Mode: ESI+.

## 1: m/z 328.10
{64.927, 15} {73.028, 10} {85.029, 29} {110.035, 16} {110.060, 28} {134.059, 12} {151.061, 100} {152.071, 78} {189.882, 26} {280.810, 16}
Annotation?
By mass alone: 152.071 C8H10NO2+, 110.060 C6H8NO+, 110.035 C4H4N3O+, 85.029 C4H5O2+, 73.028 C3H5O2+. No confident formula. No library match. It comes off at 8.2 min.

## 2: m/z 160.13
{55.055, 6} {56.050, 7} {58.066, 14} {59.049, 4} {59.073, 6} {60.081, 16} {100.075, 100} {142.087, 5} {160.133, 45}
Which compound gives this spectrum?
By mass alone: 100.075 C5H10NO+. No confident formula. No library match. It comes off at 8.2 min.

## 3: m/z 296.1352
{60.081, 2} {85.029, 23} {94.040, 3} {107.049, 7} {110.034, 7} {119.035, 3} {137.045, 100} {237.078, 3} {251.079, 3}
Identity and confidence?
By mass alone: 137.045 C5H5N4O+, 110.034 C4H4N3O+, 107.049 C7H7O+, 85.029 C4H5O2+. Often a marker: 85.029 (the acylcarnitine marker); isomers are possible. No confident formula. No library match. It comes off at 8.2 min.

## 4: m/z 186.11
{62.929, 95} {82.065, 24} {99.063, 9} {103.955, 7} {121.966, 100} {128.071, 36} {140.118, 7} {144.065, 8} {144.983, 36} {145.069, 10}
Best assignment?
By mass alone: 140.118 C7H14N3+, 128.071 C6H10NO2+. No confident formula. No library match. It comes off at 8.3 min.

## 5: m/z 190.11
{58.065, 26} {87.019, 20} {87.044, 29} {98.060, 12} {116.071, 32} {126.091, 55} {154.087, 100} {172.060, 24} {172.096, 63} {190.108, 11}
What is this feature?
By mass alone: 58.065 C3H8N+. No confident formula. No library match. It comes off at 8.4 min.

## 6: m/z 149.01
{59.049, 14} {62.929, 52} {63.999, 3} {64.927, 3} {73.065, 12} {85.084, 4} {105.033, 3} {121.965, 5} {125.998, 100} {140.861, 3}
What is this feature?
No confident formula. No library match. It comes off at 8.4 min.

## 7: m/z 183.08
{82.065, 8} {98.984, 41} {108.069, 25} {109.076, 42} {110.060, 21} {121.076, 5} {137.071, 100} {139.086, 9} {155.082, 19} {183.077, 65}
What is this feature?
No confident formula. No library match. It comes off at 8.5 min.

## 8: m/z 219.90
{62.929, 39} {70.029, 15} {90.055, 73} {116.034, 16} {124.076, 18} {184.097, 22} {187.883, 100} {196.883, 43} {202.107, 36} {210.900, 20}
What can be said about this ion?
Reads as inorganic or metal-containing ion. A better scan would help confirm this. It comes off at 8.5 min.

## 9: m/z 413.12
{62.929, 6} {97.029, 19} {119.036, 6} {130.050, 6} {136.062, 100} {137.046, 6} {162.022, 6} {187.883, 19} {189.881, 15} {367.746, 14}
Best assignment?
By mass alone: 137.046 C5H5N4O+, 136.062 C5H6N5+, 130.050 C5H8NO3+, 97.029 C5H5O2+. Often a marker: 136.062 (protonated adenine); isomers are possible. No confident formula. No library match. It comes off at 8.7 min.

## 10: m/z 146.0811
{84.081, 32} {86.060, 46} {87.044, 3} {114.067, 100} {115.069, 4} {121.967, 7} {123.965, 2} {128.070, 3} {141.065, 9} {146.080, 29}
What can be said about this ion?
By mass alone: 86.060 C4H8NO+, 84.081 C5H10N+. Often a marker: 84.081 (lysine or pipecolate immonium); isomers are possible. No confident formula. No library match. It comes off at 8.7 min.

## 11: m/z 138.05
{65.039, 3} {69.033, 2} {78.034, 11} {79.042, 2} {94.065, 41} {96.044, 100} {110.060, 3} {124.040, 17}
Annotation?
No confident formula. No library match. It comes off at 8.7 min.

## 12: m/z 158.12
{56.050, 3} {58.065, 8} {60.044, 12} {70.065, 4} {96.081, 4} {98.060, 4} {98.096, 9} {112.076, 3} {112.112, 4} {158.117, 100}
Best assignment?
No confident formula. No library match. It comes off at 8.7 min.

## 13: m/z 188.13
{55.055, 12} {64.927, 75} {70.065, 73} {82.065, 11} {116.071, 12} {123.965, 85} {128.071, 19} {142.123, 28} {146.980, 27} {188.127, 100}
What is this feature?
By mass alone: 142.123 C8H16NO+, 128.071 C6H10NO2+, 116.071 C5H10NO2+, 82.065 C5H8N+, 70.065 C4H8N+, 55.055 C4H7+. Often a marker: 70.065 (proline immonium); isomers are possible. No confident formula. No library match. It comes off at 8.8 min.

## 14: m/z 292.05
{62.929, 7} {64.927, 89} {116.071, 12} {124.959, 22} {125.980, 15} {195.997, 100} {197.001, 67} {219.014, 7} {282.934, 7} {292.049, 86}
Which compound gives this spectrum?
By mass alone: 116.071 C5H10NO2+. No confident formula. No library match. It comes off at 8.9 min.

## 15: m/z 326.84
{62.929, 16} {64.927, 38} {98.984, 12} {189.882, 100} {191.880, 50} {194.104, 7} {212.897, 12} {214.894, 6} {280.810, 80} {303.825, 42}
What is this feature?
Reads as inorganic or metal-containing ion. It comes off at 9.1 min.

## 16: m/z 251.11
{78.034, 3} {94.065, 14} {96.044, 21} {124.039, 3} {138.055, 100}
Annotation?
By mass alone: 138.055 C7H8NO2+, 96.044 C5H6NO+, 94.065 C6H8N+. No confident formula. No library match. It comes off at 9.1 min.

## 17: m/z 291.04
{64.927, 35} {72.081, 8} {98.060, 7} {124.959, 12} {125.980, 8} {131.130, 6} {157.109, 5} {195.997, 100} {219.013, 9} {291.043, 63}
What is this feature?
By mass alone: 98.060 C5H8NO+, 72.081 C4H10N+. No confident formula. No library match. It comes off at 9.2 min.

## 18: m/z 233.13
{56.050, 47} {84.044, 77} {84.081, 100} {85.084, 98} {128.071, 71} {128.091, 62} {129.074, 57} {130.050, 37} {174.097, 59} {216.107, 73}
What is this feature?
By mass alone: 128.071 C6H10NO2+, 84.081 C5H10N+, 84.044 C4H6NO+, 56.050 C3H6N+. Often a marker: 84.081 (lysine or pipecolate immonium), 84.044 (glutamate or glutamine fragment); isomers are possible. No confident formula. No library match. It comes off at 9.3 min.

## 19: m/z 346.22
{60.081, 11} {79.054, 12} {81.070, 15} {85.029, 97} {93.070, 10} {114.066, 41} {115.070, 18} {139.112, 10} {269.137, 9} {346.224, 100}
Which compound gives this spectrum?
By mass alone: 139.112 C9H15O+, 114.066 C4H8N3O+, 93.070 C7H9+, 85.029 C4H5O2+, 81.070 C6H9+, 79.054 C6H7+, 60.081 C3H10N+. Often a marker: 85.029 (the acylcarnitine marker); isomers are possible. No confident formula. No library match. It comes off at 9.3 min.

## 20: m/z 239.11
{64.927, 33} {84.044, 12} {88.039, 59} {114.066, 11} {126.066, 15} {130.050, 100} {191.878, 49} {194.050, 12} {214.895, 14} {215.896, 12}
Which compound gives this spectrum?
By mass alone: 130.050 C5H8NO3+, 126.066 C5H8N3O+, 88.039 C3H6NO2+, 84.044 C4H6NO+. No confident formula. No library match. It comes off at 9.3 min.

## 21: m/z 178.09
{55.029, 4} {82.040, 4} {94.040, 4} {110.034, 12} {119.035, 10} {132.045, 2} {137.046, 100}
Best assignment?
No confident formula. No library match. It comes off at 9.4 min.

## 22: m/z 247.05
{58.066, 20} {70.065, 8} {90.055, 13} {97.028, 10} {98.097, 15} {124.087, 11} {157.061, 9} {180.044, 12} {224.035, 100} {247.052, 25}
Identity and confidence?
By mass alone: 157.061 C6H9N2O3+, 124.087 C6H10N3+, 98.097 C6H12N+, 90.055 C3H8NO2+, 70.065 C4H8N+, 58.066 C3H8N+. No confident formula. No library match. It comes off at 9.4 min.

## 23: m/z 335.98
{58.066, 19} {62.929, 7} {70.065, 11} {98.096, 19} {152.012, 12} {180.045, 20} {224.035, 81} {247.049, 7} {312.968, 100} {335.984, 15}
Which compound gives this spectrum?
By mass alone: 98.096 C6H12N+, 70.065 C4H8N+, 58.066 C3H8N+. No confident formula. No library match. It comes off at 9.4 min.

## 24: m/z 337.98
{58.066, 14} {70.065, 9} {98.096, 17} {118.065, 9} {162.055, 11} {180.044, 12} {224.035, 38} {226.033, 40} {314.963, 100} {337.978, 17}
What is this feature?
By mass alone: 118.065 C8H8N+, 98.096 C6H12N+, 70.065 C4H8N+, 58.066 C3H8N+. No confident formula. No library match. It comes off at 9.4 min.

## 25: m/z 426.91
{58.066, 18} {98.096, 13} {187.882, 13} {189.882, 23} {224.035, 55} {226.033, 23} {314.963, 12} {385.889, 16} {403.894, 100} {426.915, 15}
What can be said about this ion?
By mass alone: 98.096 C6H12N+, 58.066 C3H8N+. No confident formula. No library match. It comes off at 9.4 min.

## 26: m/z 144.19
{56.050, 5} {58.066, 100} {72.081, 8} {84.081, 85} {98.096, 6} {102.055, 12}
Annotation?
No confident formula. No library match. It comes off at 9.4 min.

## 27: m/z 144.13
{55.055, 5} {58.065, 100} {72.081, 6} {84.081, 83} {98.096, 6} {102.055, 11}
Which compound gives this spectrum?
No confident formula. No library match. It comes off at 9.5 min.

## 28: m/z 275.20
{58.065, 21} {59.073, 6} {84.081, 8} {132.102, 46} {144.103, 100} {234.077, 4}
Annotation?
By mass alone: 84.081 C5H10N+, 58.065 C3H8N+. No confident formula. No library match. It comes off at 9.5 min.

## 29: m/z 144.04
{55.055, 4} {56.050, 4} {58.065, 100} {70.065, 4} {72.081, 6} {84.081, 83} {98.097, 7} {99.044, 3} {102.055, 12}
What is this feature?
No confident formula. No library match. It comes off at 9.5 min.

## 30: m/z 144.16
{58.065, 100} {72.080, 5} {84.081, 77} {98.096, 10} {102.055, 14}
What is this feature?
No confident formula. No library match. It comes off at 9.5 min.

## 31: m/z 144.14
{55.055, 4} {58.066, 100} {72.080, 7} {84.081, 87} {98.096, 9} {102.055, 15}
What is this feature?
By mass alone: 84.081 C5H10N+, 58.066 C3H8N+. Often a marker: 84.081 (lysine or pipecolate immonium); isomers are possible. No confident formula. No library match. It comes off at 9.5 min.

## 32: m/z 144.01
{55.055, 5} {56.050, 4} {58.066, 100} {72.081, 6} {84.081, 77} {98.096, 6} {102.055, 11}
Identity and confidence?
No confident formula. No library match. It comes off at 9.5 min.

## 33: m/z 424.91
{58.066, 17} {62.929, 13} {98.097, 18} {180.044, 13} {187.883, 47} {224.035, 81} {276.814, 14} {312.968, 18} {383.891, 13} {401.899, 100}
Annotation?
By mass alone: 98.097 C6H12N+, 58.066 C3H8N+. No confident formula. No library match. It comes off at 9.5 min.

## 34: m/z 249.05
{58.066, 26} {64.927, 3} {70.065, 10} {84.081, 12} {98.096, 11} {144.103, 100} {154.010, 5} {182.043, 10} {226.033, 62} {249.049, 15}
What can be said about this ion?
By mass alone: 70.065 C4H8N+, 58.066 C3H8N+. No confident formula. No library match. It comes off at 9.5 min.

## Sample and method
Sample origin: Homo sapiens
Acquired on: Q Exactive
Study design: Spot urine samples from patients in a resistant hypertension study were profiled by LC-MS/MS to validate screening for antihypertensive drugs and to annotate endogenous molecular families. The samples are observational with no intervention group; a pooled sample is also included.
Sample metadata: extract: chloroform/methanol/water (1:3:1); method: pHILIC, Q Exactive, positive mode MS/MS; smoking: NonSmoker; material: urine; clinical group: resistant hypertension patients
Project: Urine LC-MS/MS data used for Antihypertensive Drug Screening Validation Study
